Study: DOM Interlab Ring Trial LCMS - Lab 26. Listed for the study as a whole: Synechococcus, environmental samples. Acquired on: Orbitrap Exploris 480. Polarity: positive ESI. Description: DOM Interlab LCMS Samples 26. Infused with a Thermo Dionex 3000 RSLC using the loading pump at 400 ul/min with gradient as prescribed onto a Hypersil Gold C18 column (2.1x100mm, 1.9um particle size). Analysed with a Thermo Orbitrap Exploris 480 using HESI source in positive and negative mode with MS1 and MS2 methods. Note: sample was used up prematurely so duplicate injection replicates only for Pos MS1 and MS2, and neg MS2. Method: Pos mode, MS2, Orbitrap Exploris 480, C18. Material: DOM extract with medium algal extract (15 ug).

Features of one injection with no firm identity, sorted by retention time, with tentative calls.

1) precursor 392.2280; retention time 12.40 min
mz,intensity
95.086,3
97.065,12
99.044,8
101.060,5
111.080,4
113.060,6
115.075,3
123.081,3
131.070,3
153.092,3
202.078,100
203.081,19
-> Best ion formula, uncertain: C18H34NO8+. Another ion of the same compound would help confirm this. Confidence 0.73.
Assigned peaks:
m/z 97.065 C6H9O+
m/z 99.044 C5H7O2+
m/z 101.060 C5H9O2+
m/z 111.080 C7H11O+
m/z 113.060 C6H9O2+

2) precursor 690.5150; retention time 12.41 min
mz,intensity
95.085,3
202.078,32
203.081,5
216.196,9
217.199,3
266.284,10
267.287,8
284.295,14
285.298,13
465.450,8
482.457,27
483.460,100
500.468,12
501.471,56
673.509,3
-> Best ion formula, uncertain: C37H72NO10+.

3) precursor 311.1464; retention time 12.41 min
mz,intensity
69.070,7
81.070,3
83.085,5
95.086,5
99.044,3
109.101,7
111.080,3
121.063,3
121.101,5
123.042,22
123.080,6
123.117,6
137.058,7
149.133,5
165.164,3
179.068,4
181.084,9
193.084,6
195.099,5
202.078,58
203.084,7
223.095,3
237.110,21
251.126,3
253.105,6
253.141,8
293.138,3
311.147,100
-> Best ion formula, uncertain: C14H24NaO6+. Confidence 0.65.
Assigned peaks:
m/z 69.070 C5H9+
m/z 81.070 C6H9+
m/z 83.085 C6H11+
m/z 95.086 C7H11+
m/z 99.044 C5H7O2+
m/z 109.101 C8H13+
m/z 111.080 C7H11O+
m/z 121.063 C6H10NaO+
m/z 121.101 C9H13+
m/z 123.042 C5H8NaO2+
m/z 123.080 C8H11O+
m/z 123.117 C9H15+
m/z 137.058 C6H10NaO2+
m/z 149.133 C11H17+
m/z 165.164 C12H21+
m/z 179.068 C8H12NaO3+
m/z 181.084 C8H14NaO3+
m/z 193.084 C9H14NaO3+
m/z 195.099 C9H16NaO3+
m/z 223.095 C10H16NaO4+ (loss of C4H8O2)
m/z 237.110 C11H18NaO4+ (loss of C3H6O2)
m/z 251.126 C12H20NaO4+ (loss of C2H4O2)
m/z 253.105 C11H18NaO5+ (loss of C3H6O)
m/z 253.141 C12H22NaO4+ (loss of C2H2O2)
m/z 311.147 precursor

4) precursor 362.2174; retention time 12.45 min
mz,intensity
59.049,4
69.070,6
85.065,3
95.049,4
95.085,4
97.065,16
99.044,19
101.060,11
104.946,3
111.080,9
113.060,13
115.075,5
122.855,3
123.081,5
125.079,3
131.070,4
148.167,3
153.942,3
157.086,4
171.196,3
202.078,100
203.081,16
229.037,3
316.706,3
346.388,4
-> Best ion formula, uncertain: C17H32NO7+. Another ion of the same compound would help confirm this. Some main peaks are unassigned, so the spectrum may be mixed.

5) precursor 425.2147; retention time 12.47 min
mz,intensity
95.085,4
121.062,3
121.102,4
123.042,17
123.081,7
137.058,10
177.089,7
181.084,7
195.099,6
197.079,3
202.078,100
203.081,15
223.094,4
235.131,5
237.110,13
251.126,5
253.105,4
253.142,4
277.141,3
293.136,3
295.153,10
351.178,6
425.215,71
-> C20H34NaO8+; most likely C20H34O8 as [M+Na]+. No structure assigned. This scan alone may not settle the call. Confidence 0.90.
Assigned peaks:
m/z 123.042 C5H8NaO2+
m/z 123.081 C8H11O+
m/z 137.058 C6H10NaO2+
m/z 177.089 C9H14NaO2+
m/z 181.084 C8H14NaO3+
m/z 195.099 C9H16NaO3+
m/z 235.131 C12H20NaO3+
m/z 237.110 C11H18NaO4+
m/z 251.126 C12H20NaO4+
m/z 253.105 C11H18NaO5+
m/z 351.178 C17H28NaO6+ (loss of C3H6O2)
m/z 425.215 precursor

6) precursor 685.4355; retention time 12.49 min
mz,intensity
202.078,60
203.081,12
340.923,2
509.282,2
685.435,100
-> [M+Na]+ of C42H63O4P, probably Tris(2,4-di-tert-butylphenyl)phosphate, CC(C)(C)c1ccc(OP(=O)(Oc2ccc(C(C)(C)C)cc2C(C)(C)C)Oc2ccc(C(C)(C)C)cc2C(C)(C)C)c(C(C)(C)C)c1. Another ion of the same compound would help confirm this. Confidence 0.74.

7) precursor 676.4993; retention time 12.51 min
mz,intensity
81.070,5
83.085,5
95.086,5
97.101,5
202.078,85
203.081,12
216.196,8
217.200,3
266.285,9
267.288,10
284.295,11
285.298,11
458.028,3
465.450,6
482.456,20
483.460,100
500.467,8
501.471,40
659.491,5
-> Composition C36H70NO10+; not identified further. This scan alone may not settle the call.

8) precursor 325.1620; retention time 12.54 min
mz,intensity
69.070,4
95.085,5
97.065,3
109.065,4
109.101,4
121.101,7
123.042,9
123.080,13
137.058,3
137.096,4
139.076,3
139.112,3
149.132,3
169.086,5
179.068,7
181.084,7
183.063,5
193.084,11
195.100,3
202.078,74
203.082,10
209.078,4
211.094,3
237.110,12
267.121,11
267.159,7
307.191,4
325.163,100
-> Best ion formula, uncertain: C15H26NaO6+. Another ion of the same compound would help confirm this.
